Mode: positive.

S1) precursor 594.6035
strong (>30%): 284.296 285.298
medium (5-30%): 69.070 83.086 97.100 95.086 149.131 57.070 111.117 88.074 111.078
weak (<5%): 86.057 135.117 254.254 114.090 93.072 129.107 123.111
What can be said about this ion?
Fragments with one fitting formula: 111.117 C8H15+, 97.100 C7H13+, 83.086 C6H11+, 69.070 C5H9+, 57.070 C4H9+. Elutes at 1702 s.

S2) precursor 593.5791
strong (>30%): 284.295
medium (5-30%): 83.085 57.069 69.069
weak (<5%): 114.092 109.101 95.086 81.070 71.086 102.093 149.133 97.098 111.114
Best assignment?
Fragments with one fitting formula: 83.085 C6H11+, 69.069 C5H9+, 57.069 C4H9+. Elutes at 1703 s.

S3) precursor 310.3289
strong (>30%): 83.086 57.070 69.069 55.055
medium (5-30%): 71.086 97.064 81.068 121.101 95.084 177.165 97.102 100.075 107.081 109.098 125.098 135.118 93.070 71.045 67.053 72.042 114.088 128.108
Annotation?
Fragments with one fitting formula: 83.086 C6H11+, 71.086 C5H11+, 69.069 C5H9+, 57.070 C4H9+, 55.055 C4H7+. Elutes at 1703 s.

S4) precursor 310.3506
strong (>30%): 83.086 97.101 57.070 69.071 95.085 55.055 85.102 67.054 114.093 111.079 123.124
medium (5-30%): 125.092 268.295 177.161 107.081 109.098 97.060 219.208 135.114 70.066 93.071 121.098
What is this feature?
Candidate ion formulas, none certain: C21H44N+ (score 0.30, explains 56%). Fragments with one fitting formula: 97.101 C7H13+, 83.086 C6H11+, 69.071 C5H9+, 57.070 C4H9+, 55.055 C4H7+. Elutes at 1706 s.

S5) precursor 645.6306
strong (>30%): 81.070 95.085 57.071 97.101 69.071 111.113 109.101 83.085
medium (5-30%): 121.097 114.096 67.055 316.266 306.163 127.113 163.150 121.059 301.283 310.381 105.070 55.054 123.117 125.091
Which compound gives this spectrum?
Candidate ion formulas, none certain: C42H81N2O2+ (score 0.24, explains 83%). Fragments with one fitting formula: 163.150 C12H19+, 97.101 C7H13+, 83.085 C6H11+, 69.071 C5H9+, 57.071 C4H9+. Elutes at 1708 s.

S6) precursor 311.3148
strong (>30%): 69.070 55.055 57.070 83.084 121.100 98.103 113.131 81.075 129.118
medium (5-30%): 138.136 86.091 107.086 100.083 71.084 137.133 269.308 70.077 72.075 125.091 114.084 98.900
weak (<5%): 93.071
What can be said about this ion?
Likely formula C20H39NO ([M+H]+, ion C20H40NO+). The selected precursor is its M+1 isotope peak. Elutes at 1710 s.

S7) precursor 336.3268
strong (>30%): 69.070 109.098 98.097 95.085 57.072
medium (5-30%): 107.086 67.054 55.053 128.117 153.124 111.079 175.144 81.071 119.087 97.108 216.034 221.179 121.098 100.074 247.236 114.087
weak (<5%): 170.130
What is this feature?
Tentative composition C22H42NO+. Elutes at 1712 s.

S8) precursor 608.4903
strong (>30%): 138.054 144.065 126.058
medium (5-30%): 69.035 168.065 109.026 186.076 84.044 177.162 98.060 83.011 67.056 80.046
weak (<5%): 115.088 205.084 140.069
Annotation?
Tentative composition C36H66NO6+. A better scan would help confirm this. Elutes at 1713 s.
Structure candidates for C36H65NO6 [M+H]+, most likely first: CCC1CCC2(C)C(C(C)CCCC(C)C)CCC2C1CCC1CCCC(OC2OC(CO)C(O)C(O)C2NC(C)=O)C1: 11% | other: 89%

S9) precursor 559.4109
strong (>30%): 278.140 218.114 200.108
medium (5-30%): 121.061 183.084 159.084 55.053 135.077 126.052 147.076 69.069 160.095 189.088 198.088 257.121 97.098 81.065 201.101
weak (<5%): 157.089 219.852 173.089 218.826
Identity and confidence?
Fragments with one fitting formula: 69.069 C5H9+, 55.053 C4H7+. Elutes at 1716 s.

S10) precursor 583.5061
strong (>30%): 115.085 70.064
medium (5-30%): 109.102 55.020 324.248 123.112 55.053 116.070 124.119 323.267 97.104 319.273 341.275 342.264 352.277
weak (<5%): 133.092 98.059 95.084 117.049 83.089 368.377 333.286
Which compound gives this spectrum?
Fragments with one fitting formula: 116.070 C5H10NO2+, 109.102 C8H13+, 70.064 C4H8N+, 55.053 C4H7+, 55.020 C3H3O+. Commonly read as 70.064 (proline immonium), though other structures fit. Elutes at 1718 s.

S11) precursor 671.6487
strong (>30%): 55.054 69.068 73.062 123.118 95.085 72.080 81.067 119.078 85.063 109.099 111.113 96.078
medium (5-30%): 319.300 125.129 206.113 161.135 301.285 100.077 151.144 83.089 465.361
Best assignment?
Fragments with one fitting formula: 123.118 C9H15+, 100.077 C5H10NO+, 72.080 C4H10N+, 55.054 C4H7+. Elutes at 1719 s.

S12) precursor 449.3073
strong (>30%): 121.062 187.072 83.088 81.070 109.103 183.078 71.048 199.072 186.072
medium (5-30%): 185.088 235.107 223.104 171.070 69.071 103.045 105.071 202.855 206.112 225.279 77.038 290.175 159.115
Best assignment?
Fragments with one fitting formula: 109.103 C8H13+, 69.071 C5H9+. Elutes at 1720 s.

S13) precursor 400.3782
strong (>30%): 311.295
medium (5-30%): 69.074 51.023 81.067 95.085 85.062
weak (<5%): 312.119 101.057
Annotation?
Candidate ion formulas, none certain: C24H50NO3+ (score 0.30, explains 50%). Elutes at 1722 s.

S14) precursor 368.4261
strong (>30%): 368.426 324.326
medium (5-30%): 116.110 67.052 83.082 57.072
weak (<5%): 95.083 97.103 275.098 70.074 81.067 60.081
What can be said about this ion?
Fragments with one fitting formula: 97.103 C7H13+, 57.072 C4H9+. Elutes at 1730 s.

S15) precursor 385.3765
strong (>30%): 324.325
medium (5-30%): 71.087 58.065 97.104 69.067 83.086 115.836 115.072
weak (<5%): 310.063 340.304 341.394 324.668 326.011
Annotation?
Fragments with one fitting formula: 83.086 C6H11+, 71.087 C5H11+, 58.065 C3H8N+. Elutes at 1731 s.

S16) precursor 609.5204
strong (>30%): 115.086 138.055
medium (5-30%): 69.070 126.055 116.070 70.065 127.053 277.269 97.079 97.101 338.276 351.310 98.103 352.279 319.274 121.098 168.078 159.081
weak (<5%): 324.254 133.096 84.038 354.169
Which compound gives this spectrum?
Fragments with one fitting formula: 116.070 C5H10NO2+, 115.086 C5H11N2O+, 97.101 C7H13+, 70.065 C4H8N+, 69.070 C5H9+. Commonly read as 70.065 (proline immonium), though other structures fit. Elutes at 1732 s.

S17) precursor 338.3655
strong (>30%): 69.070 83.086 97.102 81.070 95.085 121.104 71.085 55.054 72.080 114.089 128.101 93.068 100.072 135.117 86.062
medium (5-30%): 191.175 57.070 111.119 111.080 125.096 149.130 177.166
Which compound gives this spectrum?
Fragments with one fitting formula: 97.102 C7H13+, 83.086 C6H11+, 71.085 C5H11+, 69.070 C5H9+, 55.054 C4H7+. Elutes at 1735 s.

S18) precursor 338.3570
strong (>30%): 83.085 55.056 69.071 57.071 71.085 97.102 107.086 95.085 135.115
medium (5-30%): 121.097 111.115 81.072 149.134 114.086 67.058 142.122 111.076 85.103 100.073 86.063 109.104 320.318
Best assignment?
Fragments with one fitting formula: 83.085 C6H11+, 71.085 C5H11+, 69.071 C5H9+, 57.071 C4H9+, 55.056 C4H7+. Elutes at 1736 s.

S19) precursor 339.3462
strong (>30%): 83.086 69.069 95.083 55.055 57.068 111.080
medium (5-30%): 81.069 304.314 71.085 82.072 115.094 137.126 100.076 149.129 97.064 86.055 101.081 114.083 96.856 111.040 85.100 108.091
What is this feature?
Tentative composition C22H44NO+. The selected precursor is its M+1 isotope peak. Elutes at 1736 s.

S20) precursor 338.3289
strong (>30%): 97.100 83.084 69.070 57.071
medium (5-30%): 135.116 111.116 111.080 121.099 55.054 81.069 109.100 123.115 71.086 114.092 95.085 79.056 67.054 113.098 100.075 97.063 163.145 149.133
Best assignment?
Fragments with one fitting formula: 111.116 C8H15+, 97.100 C7H13+, 83.084 C6H11+, 69.070 C5H9+, 57.071 C4H9+. Elutes at 1737 s.

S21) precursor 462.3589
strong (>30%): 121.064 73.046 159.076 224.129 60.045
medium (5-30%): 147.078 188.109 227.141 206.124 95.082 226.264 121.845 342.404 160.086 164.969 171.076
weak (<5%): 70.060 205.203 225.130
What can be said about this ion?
Tentative composition C28H48NO4+. A better scan would help confirm this. Elutes at 1738 s.

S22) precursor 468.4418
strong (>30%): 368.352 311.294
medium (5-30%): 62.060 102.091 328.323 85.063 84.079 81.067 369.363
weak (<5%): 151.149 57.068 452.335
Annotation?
[M+H]+ of C29H57NO3; a weak lead is CCCCCCCCCCCCCCCCCC(=O)OCCN1C(C)(C)CC(O)CC1(C)C or something close to it. Class: Fatty Acyls. Elutes at 1740 s.
Structure candidates for C29H57NO3 [M+H]+, most likely first: CCCCCCCCCCCCCCCCCC(=O)OCCN1C(C)(C)CC(O)CC1(C)C: 44% | other: 56%

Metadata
Species: Streptomyces sp.
Acquired on: 6530A Q-TOF LC/MS
Preparation in this study: Bacterial extracts at 300 ng/uL, 2 uL injection, reverse phase C18 LC, positive electrospray ionization on an Agilent 6530A Q-TOF.
Strain: CC228A
Latitude and longitude as deposited: 26.59 N, 102.03 W
Title: Mexican Actinobacterial Isolates
Tags: Streptomyces, Nocardia, Natural products
Repository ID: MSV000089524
